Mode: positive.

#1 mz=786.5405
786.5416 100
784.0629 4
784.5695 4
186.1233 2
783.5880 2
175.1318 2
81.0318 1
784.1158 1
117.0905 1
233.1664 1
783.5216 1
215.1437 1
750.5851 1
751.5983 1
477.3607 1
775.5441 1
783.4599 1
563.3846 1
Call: Best ion formula, uncertain: C46H77NO7P+. A better scan would help confirm this. RT = 511 s

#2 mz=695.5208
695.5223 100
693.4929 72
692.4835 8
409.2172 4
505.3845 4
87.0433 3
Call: Ion formula C42H72NaO6+; adduct and structure open. This ion alone may not settle the call. RT = 518 s

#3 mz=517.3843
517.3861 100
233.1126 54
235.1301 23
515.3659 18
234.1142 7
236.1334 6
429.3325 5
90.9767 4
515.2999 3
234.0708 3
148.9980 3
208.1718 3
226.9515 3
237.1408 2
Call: Ion formula C30H54NaO5+; adduct and structure open. A better scan would help confirm this. RT = 527 s

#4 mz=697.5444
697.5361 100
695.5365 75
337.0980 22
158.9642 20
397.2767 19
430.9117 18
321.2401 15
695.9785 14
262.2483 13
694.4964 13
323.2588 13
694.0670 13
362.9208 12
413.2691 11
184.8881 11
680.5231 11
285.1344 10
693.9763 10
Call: No confident formula. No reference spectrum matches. RT = 526 s

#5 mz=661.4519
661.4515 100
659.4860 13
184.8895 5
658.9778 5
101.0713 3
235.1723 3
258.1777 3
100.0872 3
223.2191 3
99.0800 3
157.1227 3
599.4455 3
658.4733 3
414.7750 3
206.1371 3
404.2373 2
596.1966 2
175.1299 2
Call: Small ions: 157.1227 C9H17O2+, 101.0713 C4H9N2O+. No confident formula. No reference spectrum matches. RT = 513 s

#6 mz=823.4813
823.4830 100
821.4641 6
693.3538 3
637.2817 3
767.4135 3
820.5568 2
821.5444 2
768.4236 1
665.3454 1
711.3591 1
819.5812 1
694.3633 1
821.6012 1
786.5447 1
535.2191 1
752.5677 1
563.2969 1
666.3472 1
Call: Ion formula C42H72NaO14+; adduct and structure open. A better scan would help confirm this. RT = 523 s

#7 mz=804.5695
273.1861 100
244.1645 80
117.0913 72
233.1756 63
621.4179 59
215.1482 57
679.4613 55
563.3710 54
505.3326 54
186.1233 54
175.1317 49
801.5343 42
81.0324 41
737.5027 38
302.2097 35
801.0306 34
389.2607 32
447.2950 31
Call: Small ions: 117.0913 C6H13O2+. No confident formula. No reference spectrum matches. RT = 525 s

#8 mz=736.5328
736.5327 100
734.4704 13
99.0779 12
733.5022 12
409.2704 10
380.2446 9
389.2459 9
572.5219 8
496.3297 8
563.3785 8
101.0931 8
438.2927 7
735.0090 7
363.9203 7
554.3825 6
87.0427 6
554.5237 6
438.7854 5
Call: Ion formula C40H75NNaO9+; adduct and structure open. This ion alone may not settle the call. RT = 510 s

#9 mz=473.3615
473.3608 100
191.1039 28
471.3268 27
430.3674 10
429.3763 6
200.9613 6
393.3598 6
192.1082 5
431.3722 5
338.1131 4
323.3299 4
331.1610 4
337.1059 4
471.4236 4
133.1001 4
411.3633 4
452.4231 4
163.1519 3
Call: Best ion formula, uncertain: C30H49O4+. A better scan would help confirm this. RT = 528 s

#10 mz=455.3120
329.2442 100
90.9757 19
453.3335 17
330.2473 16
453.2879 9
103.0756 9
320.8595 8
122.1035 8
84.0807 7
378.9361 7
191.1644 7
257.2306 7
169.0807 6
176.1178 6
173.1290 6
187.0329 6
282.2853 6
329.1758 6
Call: Small ions: 103.0756 C5H11O2+, 84.0807 C5H10N+. No confident formula. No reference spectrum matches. RT = 516 s

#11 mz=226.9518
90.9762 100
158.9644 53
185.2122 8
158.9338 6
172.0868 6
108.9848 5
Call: Reads as inorganic or metal-containing ion. RT = 530 s

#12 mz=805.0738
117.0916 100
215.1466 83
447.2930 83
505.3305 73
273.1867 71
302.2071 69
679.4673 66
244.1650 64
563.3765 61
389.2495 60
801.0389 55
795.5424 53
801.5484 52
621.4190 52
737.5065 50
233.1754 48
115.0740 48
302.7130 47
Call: Small ions: 117.0916 C6H13O2+. No confident formula. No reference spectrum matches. RT = 526 s

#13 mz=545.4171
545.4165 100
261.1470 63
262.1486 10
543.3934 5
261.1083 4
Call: Best ion formula, uncertain: C32H58NaO5+. RT = 532 s.
Peak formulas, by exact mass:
  m/z 261.1083 C13H18NaO4+
  m/z 545.4165 C32H58NaO5+ precursor

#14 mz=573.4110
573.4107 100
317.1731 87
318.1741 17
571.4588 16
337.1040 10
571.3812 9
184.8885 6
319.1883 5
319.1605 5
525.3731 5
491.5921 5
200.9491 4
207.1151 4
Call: Best ion formula, uncertain: C35H57O6+. A better scan would help confirm this. RT = 519 s.
Peak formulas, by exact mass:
  m/z 317.1731 C19H25O4+
  m/z 319.1883 C19H27O4+
  m/z 573.4107 C35H57O6+ precursor

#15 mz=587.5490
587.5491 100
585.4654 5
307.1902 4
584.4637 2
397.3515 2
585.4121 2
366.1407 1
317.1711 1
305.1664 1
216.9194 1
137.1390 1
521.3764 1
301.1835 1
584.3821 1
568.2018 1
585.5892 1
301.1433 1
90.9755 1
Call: Best ion formula, uncertain: C36H72N2NaO2+. This ion alone may not settle the call. RT = 536 s

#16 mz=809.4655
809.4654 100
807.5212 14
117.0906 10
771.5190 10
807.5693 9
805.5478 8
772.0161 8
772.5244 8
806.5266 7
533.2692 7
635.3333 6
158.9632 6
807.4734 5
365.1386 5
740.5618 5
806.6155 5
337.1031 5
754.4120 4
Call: Best ion formula, uncertain: C43H69O14+. A better scan would help confirm this. RT = 520 s

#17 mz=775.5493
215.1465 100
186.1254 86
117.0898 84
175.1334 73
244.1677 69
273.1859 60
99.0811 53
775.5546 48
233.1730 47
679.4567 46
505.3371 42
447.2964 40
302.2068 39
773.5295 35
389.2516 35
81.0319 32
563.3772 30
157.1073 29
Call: Small ions: 157.1073 C6H13N4O+, 99.0811 C6H11O+. No confident formula. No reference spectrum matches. RT = 512 s

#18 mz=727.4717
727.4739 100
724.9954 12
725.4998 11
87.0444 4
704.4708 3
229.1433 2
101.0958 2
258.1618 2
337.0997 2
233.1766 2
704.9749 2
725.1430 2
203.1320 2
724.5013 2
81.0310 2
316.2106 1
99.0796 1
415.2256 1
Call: Small ions: 87.0444 C4H7O2+. No confident formula. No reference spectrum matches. RT = 514 s

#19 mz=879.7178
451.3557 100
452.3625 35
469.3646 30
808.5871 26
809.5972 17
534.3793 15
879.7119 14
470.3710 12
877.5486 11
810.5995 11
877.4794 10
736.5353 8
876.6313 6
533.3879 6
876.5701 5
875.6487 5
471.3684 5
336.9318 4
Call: Best ion formula, uncertain: C58H96NaO4+. A better scan would help confirm this. RT = 512 s.
Peak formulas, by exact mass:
  m/z 470.3710 C29H51NaO3+•
  m/z 879.7119 C58H96NaO4+ precursor

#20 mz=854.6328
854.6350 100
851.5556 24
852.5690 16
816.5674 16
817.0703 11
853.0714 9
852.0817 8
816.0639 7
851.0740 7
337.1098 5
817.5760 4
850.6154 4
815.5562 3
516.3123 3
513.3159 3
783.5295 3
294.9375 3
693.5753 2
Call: Best ion formula, uncertain: C46H89NNaO11+. This ion alone may not settle the call. RT = 529 s

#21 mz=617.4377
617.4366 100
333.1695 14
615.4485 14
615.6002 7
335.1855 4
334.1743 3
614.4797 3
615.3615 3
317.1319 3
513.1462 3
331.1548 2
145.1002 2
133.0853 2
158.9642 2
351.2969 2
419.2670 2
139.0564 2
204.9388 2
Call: Best ion formula, uncertain: C35H62NaO7+. A better scan would help confirm this. RT = 530 s

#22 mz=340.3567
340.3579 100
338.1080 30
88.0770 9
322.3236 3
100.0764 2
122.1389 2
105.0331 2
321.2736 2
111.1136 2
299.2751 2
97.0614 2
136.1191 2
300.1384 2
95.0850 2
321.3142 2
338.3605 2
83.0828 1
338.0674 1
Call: Best ion formula, uncertain: C22H46NO+. A better scan would help confirm this. RT = 513 s

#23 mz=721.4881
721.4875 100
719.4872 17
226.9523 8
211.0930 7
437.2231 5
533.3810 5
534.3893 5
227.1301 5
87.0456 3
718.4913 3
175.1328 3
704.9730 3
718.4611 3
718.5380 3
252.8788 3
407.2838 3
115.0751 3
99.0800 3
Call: Best ion formula, uncertain: C39H70NaO10+. A better scan would help confirm this. RT = 512 s

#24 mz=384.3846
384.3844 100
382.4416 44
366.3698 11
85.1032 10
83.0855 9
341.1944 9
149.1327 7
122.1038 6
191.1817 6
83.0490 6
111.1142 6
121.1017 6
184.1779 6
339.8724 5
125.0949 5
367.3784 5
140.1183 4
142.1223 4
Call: Best ion formula, uncertain: C24H50NO2+. RT = 535 s

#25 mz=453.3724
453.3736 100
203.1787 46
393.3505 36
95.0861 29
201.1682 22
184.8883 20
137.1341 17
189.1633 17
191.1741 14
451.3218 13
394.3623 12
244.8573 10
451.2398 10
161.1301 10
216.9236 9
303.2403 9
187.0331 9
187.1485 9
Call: Ion formula C31H49O2+; adduct and structure open. RT = 535 s

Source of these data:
Species: Homo sapiens
Acquired on: maXis
Study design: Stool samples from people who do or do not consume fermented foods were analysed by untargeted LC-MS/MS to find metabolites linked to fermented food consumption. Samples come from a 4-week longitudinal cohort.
Material: feces
Project: Danone fermentation study
Tags: fecal, fermentation, fermented foods
Accession: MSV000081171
